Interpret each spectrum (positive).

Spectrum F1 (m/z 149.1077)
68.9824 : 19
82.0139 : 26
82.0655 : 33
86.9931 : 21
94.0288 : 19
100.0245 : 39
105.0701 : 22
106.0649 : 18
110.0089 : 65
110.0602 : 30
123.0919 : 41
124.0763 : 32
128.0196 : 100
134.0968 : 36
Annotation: Ion formula C9H13N2+; adduct and structure open. This scan alone may not settle the call. Much of the strong signal is not assigned to this ion. RT 1.0 min.

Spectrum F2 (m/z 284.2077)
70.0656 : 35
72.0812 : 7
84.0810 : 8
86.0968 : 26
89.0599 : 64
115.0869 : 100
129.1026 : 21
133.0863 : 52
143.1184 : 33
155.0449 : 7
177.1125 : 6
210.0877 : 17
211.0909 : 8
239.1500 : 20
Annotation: Ion formula C12H30NO6+; adduct and structure open. This scan alone may not settle the call. RT 1.0 min.
Peak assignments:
  89.0599 C4H9O2+
  133.0863 C6H13O3+
  239.1500 C10H23O6+ loss of C2H7N

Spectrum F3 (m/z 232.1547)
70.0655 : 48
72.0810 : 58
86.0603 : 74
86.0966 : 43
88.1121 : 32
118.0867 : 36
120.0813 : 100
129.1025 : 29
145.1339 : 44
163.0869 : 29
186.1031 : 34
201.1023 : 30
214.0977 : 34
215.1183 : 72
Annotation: Precursor loses C6H10O4 to 86.0966. Low-mass fragments fit 118.0867 C5H12NO2+, 88.1121 C5H14N+, 86.0966 C5H12N+, 86.0603 C4H8NO+, 72.0810 C4H10N+, 70.0655 C4H8N+. RT 1.1 min.

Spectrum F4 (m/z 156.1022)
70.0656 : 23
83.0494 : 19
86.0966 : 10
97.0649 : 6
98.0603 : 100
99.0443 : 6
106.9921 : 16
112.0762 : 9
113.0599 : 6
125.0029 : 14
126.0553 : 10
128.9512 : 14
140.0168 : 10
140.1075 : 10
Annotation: Likely formula C8H13NO2 ([M+H]+, ion C8H14NO2+). RT 1.1 min.
Peak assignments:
  70.0656 C4H8N+ loss of C4H6O2
  83.0494 C5H7O+ loss of C3H7NO
  86.0966 C5H12N+ loss of C3H2O2
  97.0649 C6H9O+ loss of C2H5NO
  98.0603 C5H8NO+ loss of C3H6O
  99.0443 C5H7O2+ loss of C3H7N
  112.0762 C6H10NO+ loss of C2H4O
  113.0599 C6H9O2+ loss of C2H5N
  126.0553 C6H8NO2+ loss of C2H6

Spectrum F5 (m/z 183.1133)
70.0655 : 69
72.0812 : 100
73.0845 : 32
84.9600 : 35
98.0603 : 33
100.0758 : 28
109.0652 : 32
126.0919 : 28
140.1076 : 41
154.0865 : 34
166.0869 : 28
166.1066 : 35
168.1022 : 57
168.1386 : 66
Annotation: Tentative composition C9H15N2O2+. RT 1.1 min.
Peak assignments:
  70.0655 C4H8N+
  72.0812 C4H10N+
  98.0603 C5H8NO+ loss of C4H7NO
  100.0758 C5H10NO+ loss of C4H5NO
  109.0652 C7H9O+ loss of C2H6N2O
  126.0919 C7H12NO+ loss of C2H3NO
  140.1076 C8H14NO+ loss of HNCO
  154.0865 C8H12NO2+ loss of CH3N
  166.0869 C9H12NO2+ loss of NH3

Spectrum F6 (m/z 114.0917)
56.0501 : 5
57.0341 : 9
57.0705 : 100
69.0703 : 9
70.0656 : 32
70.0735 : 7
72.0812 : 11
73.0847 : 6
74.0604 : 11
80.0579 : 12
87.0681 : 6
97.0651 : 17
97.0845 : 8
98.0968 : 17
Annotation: Likely formula C6H11NO ([M+H]+, ion C6H12NO+). RT 1.1 min.
Peak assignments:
  56.0501 C3H6N+ loss of C3H6O
  57.0341 C3H5O+ loss of C3H7N
  57.0705 C4H9+ loss of C2H3NO
  69.0703 C5H9+ loss of CH3NO
  70.0656 C4H8N+ loss of C2H4O
  72.0812 C4H10N+ loss of C2H2O
  74.0604 C3H8NO+ loss of C3H4
  97.0651 C6H9O+ loss of NH3

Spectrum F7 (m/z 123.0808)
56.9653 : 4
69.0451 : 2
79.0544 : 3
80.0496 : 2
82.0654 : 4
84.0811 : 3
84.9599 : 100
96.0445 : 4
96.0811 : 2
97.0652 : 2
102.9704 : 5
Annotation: Ion formula C8H11O+; adduct and structure open. This scan alone may not settle the call. Much of the strong signal is not assigned to this ion. RT 1.1 min.

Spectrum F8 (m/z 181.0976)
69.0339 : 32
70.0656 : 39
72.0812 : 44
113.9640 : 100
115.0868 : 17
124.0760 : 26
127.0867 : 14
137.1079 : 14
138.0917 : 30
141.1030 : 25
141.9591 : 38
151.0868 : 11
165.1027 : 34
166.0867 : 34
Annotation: Ion formula C9H13N2O2+; adduct and structure open. This scan alone may not settle the call. RT 1.1 min.
Peak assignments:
  69.0339 C4H5O+
  70.0656 C4H8N+
  72.0812 C4H10N+
  115.0868 C5H11N2O+ loss of C4H2O
  124.0760 C7H10NO+ loss of C2H3NO
  127.0867 C6H11N2O+ loss of C3H2O
  137.1079 C8H13N2+ loss of CO2
  138.0917 C8H12NO+ loss of HNCO
  151.0868 C8H11N2O+ loss of CH2O

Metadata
Source: Homo sapiens
Mass spectrometer: Q Exactive
Sample: treatment: peroxymonosulfate bleaching; method: C18 LC-MS/MS positive mode DDA, Q Exactive; material: tooth crown (enamel and dentin)
Title: phase 3 300 human teeth samples
